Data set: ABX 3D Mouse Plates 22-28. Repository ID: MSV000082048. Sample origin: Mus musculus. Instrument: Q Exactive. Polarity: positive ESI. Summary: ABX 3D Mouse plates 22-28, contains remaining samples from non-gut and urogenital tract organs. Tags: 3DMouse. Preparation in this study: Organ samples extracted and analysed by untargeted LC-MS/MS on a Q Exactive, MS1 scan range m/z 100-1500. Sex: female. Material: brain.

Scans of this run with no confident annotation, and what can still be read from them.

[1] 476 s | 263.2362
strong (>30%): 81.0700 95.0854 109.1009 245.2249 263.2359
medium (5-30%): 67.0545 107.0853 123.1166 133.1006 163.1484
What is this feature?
Composition C18H31O+; not identified further.
Annotated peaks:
  m/z 67.0545 C5H7+
  m/z 81.0700 C6H9+
  m/z 95.0854 C7H11+
  m/z 107.0853 C8H11+
  m/z 109.1009 C8H13+
  m/z 123.1166 C9H15+
  m/z 133.1006 C10H13+
  m/z 163.1484 C12H19+
  m/z 263.2359 C18H31O+ precursor

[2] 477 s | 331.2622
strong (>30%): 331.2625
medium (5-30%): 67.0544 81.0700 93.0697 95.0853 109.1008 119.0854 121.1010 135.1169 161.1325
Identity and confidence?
A weak lead: FA 22:4;O, C22H36O3, [M+H-H2O]+.
Annotated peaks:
  m/z 67.0544 C5H7+
  m/z 81.0700 C6H9+
  m/z 93.0697 C7H9+
  m/z 95.0853 C7H11+
  m/z 109.1008 C8H13+
  m/z 119.0854 C9H11+
  m/z 121.1010 C9H13+
  m/z 135.1169 C10H15+
  m/z 161.1325 C12H17+
  m/z 331.2625 C22H35O2+ precursor

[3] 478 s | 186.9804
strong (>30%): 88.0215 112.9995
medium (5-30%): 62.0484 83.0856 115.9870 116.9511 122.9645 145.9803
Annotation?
Likely inorganic or metal-containing ion. A better scan would help confirm this.

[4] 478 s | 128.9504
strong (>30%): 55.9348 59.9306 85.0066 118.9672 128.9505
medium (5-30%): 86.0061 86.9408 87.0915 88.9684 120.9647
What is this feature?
Likely inorganic or metal-containing ion.

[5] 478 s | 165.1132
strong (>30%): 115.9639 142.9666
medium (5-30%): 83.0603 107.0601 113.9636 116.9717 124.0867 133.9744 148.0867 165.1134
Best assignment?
Best ion formula, uncertain: C8H13N4+. Much of the strong signal is not assigned to this ion.

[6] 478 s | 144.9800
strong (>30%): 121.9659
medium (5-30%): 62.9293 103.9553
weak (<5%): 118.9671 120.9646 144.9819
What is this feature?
Likely inorganic or metal-containing ion. A better scan would help confirm this.

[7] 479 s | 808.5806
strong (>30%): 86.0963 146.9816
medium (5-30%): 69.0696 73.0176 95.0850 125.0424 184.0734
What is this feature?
Likely formula C44H84NO8P ([M+Na]+, ion C44H84NNaO8P+). Likely class: Glycerophospholipids.
Annotated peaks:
  m/z 69.0696 C5H9+
  m/z 86.0963 C5H12N+
  m/z 95.0850 C7H11+
  m/z 146.9816 C2H5NaO4P+

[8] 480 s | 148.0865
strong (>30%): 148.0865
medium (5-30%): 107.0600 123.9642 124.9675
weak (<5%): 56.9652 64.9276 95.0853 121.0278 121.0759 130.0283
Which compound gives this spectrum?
Composition C8H10N3+; not identified further. A better scan would help confirm this.

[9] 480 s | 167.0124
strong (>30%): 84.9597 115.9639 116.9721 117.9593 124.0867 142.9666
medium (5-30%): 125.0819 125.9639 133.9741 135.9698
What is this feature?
Likely inorganic or metal-containing ion.

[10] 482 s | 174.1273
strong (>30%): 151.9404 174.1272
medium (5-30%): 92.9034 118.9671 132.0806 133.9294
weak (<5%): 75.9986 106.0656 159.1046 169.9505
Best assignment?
Composition C12H16N+; not identified further. A better scan would help confirm this.

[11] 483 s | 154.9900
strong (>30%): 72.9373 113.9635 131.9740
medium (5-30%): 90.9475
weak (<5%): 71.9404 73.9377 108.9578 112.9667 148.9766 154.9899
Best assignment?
Likely inorganic or metal-containing ion.

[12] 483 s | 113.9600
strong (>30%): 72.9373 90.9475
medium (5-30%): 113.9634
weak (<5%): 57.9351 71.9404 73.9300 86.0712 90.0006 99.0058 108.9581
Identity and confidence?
Likely inorganic or metal-containing ion.

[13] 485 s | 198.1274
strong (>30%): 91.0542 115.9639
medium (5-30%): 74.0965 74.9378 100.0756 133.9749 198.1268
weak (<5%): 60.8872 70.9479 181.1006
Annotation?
Composition C14H16N+; not identified further.

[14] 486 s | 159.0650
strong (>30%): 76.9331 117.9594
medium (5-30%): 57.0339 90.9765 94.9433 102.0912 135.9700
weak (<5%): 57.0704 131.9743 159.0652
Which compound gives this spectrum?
Likely inorganic or metal-containing ion. A better scan would help confirm this.

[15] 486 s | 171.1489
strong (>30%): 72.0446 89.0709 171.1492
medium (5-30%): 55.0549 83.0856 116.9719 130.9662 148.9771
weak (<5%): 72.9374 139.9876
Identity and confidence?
[M+H]+ of C9H18N2O; best candidate, uncertain: 3-Cyclohexyl-1,1-dimethylurea, CN(C)C(=O)NC1CCCCC1.
Annotated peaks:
  m/z 55.0549 C4H7+
  m/z 72.0446 C3H6NO+
  m/z 83.0856 C6H11+
  m/z 89.0709 C3H9N2O+
  m/z 171.1492 C9H19N2O+ precursor
Ranked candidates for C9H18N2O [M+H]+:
  3-Cyclohexyl-1,1-dimethylurea, CN(C)C(=O)NC1CCCCC1, p=58%
  none of these, p=42%

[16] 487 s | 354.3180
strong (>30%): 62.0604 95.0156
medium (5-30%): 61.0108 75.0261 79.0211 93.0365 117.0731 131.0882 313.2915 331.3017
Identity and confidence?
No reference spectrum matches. No confident formula. Small ions: 62.0604 C2H8NO+.

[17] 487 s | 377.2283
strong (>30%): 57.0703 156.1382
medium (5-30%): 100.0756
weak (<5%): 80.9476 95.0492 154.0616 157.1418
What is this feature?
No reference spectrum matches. Ranked ion formulas (unconfirmed): C17H33N2O7+ (81% of fragment height). Small ions: 156.1382 C9H18NO+, 100.0756 C5H10NO+, 57.0703 C4H9+.

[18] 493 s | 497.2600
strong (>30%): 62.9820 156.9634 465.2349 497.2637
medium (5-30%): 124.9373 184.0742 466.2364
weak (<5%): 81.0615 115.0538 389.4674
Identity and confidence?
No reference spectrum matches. No confident formula. Mass differences fit CH4O to 465.2349. Small ions: 115.0538 C9H7+.

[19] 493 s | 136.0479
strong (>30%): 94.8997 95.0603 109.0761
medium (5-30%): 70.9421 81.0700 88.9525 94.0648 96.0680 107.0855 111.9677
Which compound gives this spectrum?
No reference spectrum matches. No confident formula. Small ions: 81.0700 C6H9+.

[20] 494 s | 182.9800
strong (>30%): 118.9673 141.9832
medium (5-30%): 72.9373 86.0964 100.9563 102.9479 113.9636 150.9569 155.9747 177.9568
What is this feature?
Likely inorganic or metal-containing ion.

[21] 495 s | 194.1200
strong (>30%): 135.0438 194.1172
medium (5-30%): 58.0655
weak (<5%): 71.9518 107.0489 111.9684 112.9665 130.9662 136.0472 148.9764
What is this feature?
Likely formula C11H15NO2 ([M+H]+, ion C11H16NO2+).
Annotated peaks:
  m/z 58.0655 C3H8N+
  m/z 135.0438 C8H7O2+
  m/z 194.1172 C11H16NO2+ precursor
Ranked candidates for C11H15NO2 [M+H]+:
  Butyl 4-aminobenzoate, CCCCOC(=O)c1ccc(N)cc1, p=36%
  pentyl pyridine-4-carboxylate, CCCCCOC(=O)c1ccncc1, p=4%
  none of these, p=60%

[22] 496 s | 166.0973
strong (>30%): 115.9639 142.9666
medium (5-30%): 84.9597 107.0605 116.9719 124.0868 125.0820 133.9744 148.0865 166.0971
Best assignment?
Best ion formula, uncertain: C8H12N3O+. A better scan would help confirm this. Much of the strong signal is not assigned to this ion.

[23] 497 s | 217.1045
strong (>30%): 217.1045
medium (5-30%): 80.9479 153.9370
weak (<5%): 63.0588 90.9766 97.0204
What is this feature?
Likely inorganic or metal-containing ion. A better scan would help confirm this.

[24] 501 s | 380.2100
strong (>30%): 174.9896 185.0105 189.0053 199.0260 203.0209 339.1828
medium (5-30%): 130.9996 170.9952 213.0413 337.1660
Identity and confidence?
Likely metal adduct ion.

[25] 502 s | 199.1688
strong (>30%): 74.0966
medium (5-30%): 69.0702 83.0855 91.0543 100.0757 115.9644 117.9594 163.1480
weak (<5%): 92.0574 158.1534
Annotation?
Likely formula C12H22O2 ([M+H]+, ion C12H23O2+). Much of the strong signal is not assigned to this ion.

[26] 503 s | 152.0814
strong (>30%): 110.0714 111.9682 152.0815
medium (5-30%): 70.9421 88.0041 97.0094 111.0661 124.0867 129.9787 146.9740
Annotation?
Best ion formula, uncertain: C7H10N3O+.

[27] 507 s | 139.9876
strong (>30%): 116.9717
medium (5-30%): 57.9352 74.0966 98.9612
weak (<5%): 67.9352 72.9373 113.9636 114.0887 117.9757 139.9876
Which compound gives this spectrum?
Probably not a sample metabolite as such: nickel adduct ion, NiC4H6N2+.

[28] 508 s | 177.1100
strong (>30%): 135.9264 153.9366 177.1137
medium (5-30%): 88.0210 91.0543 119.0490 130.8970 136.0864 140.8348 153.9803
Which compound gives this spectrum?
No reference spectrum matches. No confident formula.

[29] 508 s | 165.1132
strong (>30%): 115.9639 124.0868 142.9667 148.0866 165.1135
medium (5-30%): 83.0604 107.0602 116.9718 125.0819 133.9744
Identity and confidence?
Best ion formula, uncertain: C8H13N4+. Much of the strong signal is not assigned to this ion.

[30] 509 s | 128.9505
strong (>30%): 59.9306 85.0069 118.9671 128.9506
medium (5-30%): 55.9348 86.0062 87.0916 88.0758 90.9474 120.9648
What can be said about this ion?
Likely inorganic or metal-containing ion.

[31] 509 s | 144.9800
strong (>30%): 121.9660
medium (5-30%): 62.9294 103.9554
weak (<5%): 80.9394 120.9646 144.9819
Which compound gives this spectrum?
Likely inorganic or metal-containing ion. A better scan would help confirm this.

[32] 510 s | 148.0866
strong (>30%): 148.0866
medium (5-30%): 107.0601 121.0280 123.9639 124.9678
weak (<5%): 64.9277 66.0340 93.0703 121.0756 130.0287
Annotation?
Best ion formula, uncertain: C8H10N3+.

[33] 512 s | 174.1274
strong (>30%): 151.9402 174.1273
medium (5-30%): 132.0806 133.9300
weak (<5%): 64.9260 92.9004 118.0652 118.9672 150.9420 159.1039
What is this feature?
Composition C12H16N+; not identified further.

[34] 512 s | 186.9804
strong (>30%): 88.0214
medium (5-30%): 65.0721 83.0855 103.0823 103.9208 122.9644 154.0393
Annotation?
Likely inorganic or metal-containing ion. A better scan would help confirm this.
